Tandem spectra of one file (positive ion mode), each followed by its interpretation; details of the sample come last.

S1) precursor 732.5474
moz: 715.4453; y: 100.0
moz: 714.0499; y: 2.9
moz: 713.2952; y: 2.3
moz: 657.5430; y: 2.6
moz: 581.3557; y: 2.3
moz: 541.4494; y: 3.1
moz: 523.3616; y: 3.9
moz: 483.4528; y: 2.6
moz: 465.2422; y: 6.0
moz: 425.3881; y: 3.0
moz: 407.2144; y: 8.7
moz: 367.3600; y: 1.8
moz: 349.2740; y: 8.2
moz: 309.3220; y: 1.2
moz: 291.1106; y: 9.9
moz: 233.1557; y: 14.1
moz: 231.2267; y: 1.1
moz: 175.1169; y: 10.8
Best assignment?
The ion is C36H78NO13+. This scan alone may not settle the call. Some main peaks are unassigned, so the spectrum may be mixed. tR 4.4 min.

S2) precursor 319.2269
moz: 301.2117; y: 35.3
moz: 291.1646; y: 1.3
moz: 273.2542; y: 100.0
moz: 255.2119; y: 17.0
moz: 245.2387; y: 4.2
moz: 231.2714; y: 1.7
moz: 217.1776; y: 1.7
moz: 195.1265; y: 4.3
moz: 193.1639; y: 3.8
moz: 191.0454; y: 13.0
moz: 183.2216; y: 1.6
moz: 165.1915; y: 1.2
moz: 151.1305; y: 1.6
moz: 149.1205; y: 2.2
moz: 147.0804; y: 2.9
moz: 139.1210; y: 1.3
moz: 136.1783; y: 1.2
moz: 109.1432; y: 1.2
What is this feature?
Ion formula probably C20H31O3+. Some main peaks are unassigned, so the spectrum may be mixed. tR 4.5 min.

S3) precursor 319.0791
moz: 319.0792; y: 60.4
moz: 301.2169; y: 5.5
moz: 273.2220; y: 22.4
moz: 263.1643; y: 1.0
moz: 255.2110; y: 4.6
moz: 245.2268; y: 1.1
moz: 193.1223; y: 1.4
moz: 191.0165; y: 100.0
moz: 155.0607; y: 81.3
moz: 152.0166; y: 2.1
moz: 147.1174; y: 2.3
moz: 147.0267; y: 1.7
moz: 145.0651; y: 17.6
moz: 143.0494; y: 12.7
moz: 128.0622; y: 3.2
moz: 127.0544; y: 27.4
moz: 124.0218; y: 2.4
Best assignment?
C20H15O2S+; most likely C20H14O2S as [M+H]+. No structure assigned. tR 4.7 min.
Peaks:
- 127.0544 C10H7+
- 143.0494 C10H7O+
- 145.0651 C10H9O+
- 191.0165 C10H7O2S+
- 319.0792 precursor
Possible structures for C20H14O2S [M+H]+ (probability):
- 2-naphthalen-2-ylsulfonylnaphthalene, O=S(=O)(c1ccc2ccccc2c1)c1ccc2ccccc2c1, p=0.34
- 2-naphthalen-1-ylsulfonylnaphthalene, O=S(=O)(c1ccc2ccccc2c1)c1cccc2ccccc12, p=0.09
- 1-naphthalen-1-ylsulfonylnaphthalene, O=S(=O)(c1cccc2ccccc12)c1cccc2ccccc12, p=0.04
- none of these, p=0.53

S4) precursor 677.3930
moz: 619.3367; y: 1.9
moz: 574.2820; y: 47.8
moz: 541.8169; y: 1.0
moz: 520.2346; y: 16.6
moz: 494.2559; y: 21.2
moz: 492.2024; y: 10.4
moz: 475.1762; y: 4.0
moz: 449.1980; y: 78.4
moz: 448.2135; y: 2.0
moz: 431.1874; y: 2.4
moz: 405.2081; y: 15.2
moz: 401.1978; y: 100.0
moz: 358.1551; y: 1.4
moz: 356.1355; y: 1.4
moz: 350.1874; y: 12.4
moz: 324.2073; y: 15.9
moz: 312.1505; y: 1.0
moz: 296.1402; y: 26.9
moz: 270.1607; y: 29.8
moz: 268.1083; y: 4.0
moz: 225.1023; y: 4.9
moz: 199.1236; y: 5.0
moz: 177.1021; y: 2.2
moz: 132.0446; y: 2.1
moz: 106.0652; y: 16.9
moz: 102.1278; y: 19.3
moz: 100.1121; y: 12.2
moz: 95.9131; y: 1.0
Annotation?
Small ions: 106.0652 C7H8N+, 102.1278 C6H16N+, 100.1121 C6H14N+. No confident formula. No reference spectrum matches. tR 4.0 min.

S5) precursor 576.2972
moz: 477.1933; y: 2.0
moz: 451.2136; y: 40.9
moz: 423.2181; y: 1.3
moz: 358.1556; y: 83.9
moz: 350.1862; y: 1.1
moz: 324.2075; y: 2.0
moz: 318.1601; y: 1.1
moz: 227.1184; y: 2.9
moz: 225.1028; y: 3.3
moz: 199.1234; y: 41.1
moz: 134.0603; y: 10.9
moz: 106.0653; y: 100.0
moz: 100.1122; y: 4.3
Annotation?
C35H38N5O3+; most likely C35H37N5O3 as [M+H]+. No structure assigned. tR 4.0 min.
Peaks:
- 100.1122 C6H14N+
- 106.0653 C7H8N+
- 134.0603 C8H8NO+
- 199.1234 C13H15N2+
- 358.1556 C22H20N3O2+
- 451.2136 C28H27N4O2+

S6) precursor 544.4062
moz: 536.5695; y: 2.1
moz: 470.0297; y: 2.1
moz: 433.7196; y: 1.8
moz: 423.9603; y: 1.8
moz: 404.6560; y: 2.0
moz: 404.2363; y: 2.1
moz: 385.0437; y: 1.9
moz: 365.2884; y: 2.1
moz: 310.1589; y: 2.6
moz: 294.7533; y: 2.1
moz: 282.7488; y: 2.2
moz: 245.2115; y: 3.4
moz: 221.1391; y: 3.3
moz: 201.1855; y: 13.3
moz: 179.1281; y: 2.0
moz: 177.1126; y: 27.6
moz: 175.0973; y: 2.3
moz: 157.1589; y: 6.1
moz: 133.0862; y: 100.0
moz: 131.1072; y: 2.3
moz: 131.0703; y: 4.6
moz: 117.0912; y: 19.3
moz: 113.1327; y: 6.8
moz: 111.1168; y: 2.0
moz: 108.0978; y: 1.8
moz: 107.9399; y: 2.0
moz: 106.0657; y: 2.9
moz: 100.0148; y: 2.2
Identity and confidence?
Tentatively CCCCCCCCOCCOCCOCCOCCOCCOCCOCCOCCOCCO (C26H54O10, [M+NH4]+). Likely class: Organooxygen compounds. tR 4.6 min.
Peaks:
- 113.1327 C8H17+
- 117.0912 C6H13O2+
- 131.0703 C6H11O3+
- 133.0862 C6H13O3+
- 157.1589 C10H21O+
- 177.1126 C8H17O4+
- 201.1855 C12H25O2+
Possible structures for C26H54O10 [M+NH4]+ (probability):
- CCCCCCCCOCCOCCOCCOCCOCCOCCOCCOCCOCCO, p=0.54
- CCCCC(CC)COCCOCCOCCOCCOCCOCCOCCOCCOCCO, p=0.06
- none of these, p=0.40

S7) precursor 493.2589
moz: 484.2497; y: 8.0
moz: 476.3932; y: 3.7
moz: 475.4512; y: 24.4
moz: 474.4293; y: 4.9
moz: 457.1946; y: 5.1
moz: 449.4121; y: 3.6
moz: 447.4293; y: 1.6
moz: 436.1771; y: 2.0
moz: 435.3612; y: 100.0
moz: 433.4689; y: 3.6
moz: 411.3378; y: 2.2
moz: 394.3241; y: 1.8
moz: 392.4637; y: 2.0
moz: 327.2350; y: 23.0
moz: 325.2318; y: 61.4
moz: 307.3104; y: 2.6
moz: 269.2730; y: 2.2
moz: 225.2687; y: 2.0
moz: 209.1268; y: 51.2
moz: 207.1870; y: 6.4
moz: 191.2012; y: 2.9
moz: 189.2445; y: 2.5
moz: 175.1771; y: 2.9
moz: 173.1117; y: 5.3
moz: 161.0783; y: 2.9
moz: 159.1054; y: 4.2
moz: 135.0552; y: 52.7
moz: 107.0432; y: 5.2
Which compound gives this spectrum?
The ion is C30H37O6+. This scan alone may not settle the call. Some main peaks are unassigned, so the spectrum may be mixed. tR 4.4 min.

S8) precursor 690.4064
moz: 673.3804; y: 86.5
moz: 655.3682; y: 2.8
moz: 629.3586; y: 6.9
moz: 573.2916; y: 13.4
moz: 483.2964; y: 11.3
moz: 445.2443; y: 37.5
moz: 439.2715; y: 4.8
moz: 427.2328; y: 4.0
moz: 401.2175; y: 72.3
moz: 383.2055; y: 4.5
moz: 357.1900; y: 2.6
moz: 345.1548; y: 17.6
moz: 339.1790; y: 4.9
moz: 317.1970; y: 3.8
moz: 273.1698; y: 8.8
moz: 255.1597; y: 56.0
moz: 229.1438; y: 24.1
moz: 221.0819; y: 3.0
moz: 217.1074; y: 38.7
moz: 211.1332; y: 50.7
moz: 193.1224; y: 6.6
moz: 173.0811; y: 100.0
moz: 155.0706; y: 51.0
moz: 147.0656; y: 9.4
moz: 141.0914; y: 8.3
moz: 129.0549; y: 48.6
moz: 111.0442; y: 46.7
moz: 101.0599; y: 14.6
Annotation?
C34H60NO13+; most likely C34H56O13 as [M+NH4]+. No structure assigned. tR 4.5 min.
Peaks:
- 101.0599 C5H9O2+
- 111.0442 C6H7O2+
- 129.0549 C6H9O3+
- 141.0914 C8H13O2+
- 147.0656 C6H11O4+
- 155.0706 C8H11O3+
- 173.0811 C8H13O4+
- 193.1224 C12H17O2+
- 211.1332 C12H19O3+
- 217.1074 C10H17O5+
- 229.1438 C12H21O4+
- 255.1597 C14H23O4+
- 273.1698 C14H25O5+
- 345.1548 C16H25O8+
- 383.2055 C20H31O7+
- 401.2175 C20H33O8+
- 427.2328 C22H35O8+
- 439.2715 C24H39O7+
- 445.2443 C22H37O9+
- 483.2964 C26H43O8+
- 573.2916 C28H45O12+
- 673.3804 C34H57O13+ loss of NH3

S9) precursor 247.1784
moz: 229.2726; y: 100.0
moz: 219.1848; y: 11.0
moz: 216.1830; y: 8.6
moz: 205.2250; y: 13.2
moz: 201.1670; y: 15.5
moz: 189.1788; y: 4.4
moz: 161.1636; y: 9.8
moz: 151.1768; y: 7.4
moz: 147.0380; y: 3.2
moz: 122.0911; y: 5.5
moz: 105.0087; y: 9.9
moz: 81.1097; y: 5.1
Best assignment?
Ion formula probably C13H24N2NaO+. Another ion of the same compound would help confirm this. Some main peaks are unassigned, so the spectrum may be mixed. tR 4.3 min.

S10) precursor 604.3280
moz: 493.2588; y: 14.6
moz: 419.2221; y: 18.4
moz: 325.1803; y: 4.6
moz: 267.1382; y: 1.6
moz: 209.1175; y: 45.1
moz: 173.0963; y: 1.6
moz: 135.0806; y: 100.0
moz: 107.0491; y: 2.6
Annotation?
[M+NH4]+ of C36H42O7, probably CC(C)(c1ccc(O)cc1)c1ccc(OCC(O)COc2ccc(C(C)(C)c3ccc(OCC(O)CO)cc3)cc2)cc1. tR 4.3 min.
Peaks:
- 135.0806 C9H11O+ from *C(C)(C)c1ccc(O)cc1
- 209.1175 C12H17O3+ from *C(C)(C)c1ccc(OCC(O)CO)cc1
- 325.1803 C21H25O3+
- 419.2221 C27H31O4+
- 493.2588 C30H37O6+
Possible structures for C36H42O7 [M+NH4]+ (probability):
- CC(C)(c1ccc(O)cc1)c1ccc(OCC(O)COc2ccc(C(C)(C)c3ccc(OCC(O)CO)cc3)cc2)cc1, p=0.75
- CC(C)(c1ccc(OCC(O)CO)cc1)c1ccc(Oc2ccc(C(C)(C)c3ccc(OCC(O)CO)cc3)cc2)cc1, p=0.04
- none of these, p=0.21

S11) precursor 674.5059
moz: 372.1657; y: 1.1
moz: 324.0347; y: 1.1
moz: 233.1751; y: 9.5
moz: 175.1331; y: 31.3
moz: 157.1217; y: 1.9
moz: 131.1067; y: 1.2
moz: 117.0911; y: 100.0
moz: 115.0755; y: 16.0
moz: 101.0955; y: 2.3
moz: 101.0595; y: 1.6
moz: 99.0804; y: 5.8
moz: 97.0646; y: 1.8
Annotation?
[M+NH4]+ of C33H68O12, probably PPG (11), CC(O)COC(C)COC(C)COC(C)COC(C)COC(C)COC(C)COC(C)COC(C)COC(C)COC(C)CO. Likely class: Organooxygen compounds. tR 4.1 min.
Peaks:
- 99.0804 C6H11O+
- 115.0755 C6H11O2+
- 117.0911 C6H13O2+
- 175.1331 C9H19O3+
- 233.1751 C12H25O4+
Possible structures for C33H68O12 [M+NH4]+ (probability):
- PPG (11), CC(O)COC(C)COC(C)COC(C)COC(C)COC(C)COC(C)COC(C)COC(C)COC(C)COC(C)CO, p=0.71
- none of these, p=0.29

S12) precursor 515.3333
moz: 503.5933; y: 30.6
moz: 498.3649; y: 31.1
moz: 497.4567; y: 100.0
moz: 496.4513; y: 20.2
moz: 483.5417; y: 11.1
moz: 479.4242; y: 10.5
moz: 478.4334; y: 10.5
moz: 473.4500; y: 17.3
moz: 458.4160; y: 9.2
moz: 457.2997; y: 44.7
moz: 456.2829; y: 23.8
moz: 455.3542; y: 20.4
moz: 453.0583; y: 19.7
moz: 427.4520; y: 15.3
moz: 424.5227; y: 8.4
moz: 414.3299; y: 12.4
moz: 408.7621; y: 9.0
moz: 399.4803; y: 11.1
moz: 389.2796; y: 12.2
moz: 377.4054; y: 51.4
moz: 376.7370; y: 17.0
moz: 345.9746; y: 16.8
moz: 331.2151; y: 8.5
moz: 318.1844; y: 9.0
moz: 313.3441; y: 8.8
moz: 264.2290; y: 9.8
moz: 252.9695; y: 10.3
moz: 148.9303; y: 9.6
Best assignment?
The ion is C26H47N2O8+. Another ion of the same compound would help confirm this. Some main peaks are unassigned, so the spectrum may be mixed. tR 4.7 min.

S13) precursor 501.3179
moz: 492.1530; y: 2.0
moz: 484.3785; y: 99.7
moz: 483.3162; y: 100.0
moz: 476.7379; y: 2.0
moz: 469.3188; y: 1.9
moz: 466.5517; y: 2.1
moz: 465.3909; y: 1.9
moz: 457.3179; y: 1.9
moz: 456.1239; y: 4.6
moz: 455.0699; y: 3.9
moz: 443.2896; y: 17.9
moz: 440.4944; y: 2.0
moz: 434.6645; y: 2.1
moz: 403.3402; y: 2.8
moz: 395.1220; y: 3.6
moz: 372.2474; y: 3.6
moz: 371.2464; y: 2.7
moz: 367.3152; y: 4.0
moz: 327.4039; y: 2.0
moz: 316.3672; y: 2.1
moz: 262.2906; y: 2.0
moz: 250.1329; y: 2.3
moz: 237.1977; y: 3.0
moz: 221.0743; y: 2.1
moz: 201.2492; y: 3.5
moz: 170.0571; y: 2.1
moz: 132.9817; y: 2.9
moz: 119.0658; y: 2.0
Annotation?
The ion is C25H45N2O8+. Another ion of the same compound would help confirm this. Some main peaks are unassigned, so the spectrum may be mixed. tR 4.5 min.

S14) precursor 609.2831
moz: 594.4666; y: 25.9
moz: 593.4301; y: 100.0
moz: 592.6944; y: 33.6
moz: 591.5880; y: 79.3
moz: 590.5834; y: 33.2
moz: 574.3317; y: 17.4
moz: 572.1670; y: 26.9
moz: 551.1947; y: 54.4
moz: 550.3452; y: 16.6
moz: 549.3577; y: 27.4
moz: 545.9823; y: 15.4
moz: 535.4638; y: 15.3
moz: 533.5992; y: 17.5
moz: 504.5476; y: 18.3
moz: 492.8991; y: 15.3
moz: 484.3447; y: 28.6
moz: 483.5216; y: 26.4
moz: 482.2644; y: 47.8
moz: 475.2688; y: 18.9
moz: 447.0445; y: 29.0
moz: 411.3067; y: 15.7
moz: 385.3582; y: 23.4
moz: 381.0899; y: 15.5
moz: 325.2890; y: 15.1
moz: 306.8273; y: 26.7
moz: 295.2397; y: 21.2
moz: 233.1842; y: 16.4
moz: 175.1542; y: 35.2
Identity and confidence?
The ion is C36H42NaO7+. Another ion of the same compound would help confirm this. tR 4.4 min.

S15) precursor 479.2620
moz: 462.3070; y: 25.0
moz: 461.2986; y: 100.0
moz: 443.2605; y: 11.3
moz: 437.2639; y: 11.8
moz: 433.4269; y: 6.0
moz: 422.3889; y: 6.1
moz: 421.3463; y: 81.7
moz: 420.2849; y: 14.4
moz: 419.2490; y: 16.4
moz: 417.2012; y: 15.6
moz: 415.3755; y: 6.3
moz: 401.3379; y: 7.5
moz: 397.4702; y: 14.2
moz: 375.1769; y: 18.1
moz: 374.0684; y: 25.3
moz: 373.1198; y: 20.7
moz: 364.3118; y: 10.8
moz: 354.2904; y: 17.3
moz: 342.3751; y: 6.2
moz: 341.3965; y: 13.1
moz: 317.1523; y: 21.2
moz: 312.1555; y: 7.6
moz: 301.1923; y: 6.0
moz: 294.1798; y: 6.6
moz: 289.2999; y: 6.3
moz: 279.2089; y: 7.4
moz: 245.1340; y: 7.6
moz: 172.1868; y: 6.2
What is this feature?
Ion formula probably C24H40NaO8+. Another ion of the same compound would help confirm this. Some main peaks are unassigned, so the spectrum may be mixed. tR 4.7 min.

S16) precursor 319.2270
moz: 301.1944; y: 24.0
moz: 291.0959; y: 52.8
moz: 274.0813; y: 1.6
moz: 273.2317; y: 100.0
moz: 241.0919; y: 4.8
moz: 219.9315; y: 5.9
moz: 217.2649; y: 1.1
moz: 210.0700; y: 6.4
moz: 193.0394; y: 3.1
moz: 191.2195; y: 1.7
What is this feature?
Ion formula probably C20H31O3+. This scan alone may not settle the call. Some main peaks are unassigned, so the spectrum may be mixed. tR 4.0 min.

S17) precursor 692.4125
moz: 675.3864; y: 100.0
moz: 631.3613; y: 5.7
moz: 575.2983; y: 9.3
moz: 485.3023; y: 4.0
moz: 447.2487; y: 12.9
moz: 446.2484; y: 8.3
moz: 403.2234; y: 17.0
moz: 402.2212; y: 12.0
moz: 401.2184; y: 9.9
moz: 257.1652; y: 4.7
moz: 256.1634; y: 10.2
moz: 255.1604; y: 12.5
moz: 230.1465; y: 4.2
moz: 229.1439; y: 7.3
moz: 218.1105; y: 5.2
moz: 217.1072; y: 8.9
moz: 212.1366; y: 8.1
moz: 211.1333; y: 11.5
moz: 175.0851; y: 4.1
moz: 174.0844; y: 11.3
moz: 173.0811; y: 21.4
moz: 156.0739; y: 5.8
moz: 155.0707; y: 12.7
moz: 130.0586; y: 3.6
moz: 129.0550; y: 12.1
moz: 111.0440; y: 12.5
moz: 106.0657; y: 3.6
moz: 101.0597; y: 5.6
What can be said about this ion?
Ion formula probably C34H60NO13+. What was isolated is the M+2 isotope of that ion. tR 4.7 min.

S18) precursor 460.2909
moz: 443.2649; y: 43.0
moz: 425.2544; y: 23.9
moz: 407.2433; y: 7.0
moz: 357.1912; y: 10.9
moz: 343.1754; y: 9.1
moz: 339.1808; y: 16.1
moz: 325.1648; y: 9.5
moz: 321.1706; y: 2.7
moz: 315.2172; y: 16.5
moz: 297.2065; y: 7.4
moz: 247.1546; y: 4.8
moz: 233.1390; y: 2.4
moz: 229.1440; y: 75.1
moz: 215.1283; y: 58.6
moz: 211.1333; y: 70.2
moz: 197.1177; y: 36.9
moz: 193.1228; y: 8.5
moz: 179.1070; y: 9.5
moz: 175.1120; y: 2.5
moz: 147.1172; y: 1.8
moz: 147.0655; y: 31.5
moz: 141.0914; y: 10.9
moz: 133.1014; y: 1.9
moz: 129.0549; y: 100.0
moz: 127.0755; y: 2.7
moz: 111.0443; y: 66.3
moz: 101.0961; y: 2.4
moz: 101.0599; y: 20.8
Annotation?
Tentatively CC1(C)COC(=O)CCCCC(=O)OCCCCCCOC(=O)CCCCC(=O)OC1 or a related isomer (C23H38O8, [M+NH4]+). tR 4.4 min.
Peaks:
- 101.0599 C5H9O2+
- 111.0443 C6H7O2+
- 129.0549 C6H9O3+
- 141.0914 C8H13O2+
- 147.0655 C6H11O4+
- 179.1070 C11H15O2+
- 193.1228 C12H17O2+
- 197.1177 C11H17O3+
- 211.1333 C12H19O3+
- 215.1283 C11H19O4+
- 229.1440 C12H21O4+
- 247.1546 C12H23O5+
- 297.2065 C17H29O4+
- 315.2172 C17H31O5+
- 343.1754 C17H27O7+
- 357.1912 C18H29O7+
- 407.2433 C23H35O6+ loss of 2 H2O + NH3
- 425.2544 C23H37O7+ loss of H2O + NH3
- 443.2649 C23H39O8+ loss of NH3
Possible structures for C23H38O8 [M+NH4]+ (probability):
- CC1(C)COC(=O)CCCCC(=O)OCCCCCCOC(=O)CCCCC(=O)OC1, p=0.28
- CC1(C)CCOC(=O)CCCCC(=O)OCC(C)(C)COC(=O)CCCCC(=O)OC1 (in silico), p=0.06
- none of these, p=0.66

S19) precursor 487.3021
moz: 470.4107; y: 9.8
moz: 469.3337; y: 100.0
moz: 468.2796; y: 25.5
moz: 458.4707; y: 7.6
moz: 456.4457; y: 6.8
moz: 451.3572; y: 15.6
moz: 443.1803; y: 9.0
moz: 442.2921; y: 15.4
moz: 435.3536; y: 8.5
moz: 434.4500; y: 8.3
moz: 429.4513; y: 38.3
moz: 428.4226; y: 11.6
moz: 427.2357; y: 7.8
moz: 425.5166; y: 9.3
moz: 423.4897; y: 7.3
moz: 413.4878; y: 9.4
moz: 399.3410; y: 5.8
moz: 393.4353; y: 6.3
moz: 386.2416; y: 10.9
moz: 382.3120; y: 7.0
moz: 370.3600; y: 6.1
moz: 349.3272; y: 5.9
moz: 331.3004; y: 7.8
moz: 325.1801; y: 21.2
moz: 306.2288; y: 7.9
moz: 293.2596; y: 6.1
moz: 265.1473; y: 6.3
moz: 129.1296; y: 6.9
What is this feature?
Ion formula probably C24H43N2O8+. Another ion of the same compound would help confirm this. Some main peaks are unassigned, so the spectrum may be mixed. tR 4.1 min.

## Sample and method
Source: Homo sapiens
MS platform: LTQ Orbitrap Velos
Study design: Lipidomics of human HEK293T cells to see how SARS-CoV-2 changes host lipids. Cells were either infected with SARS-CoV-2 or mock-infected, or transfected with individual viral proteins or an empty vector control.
Time: 48 h
Material: cells
Treatment: viral protein NSP5 C145A mutant plasmid
Strain: HEK293T
Dataset: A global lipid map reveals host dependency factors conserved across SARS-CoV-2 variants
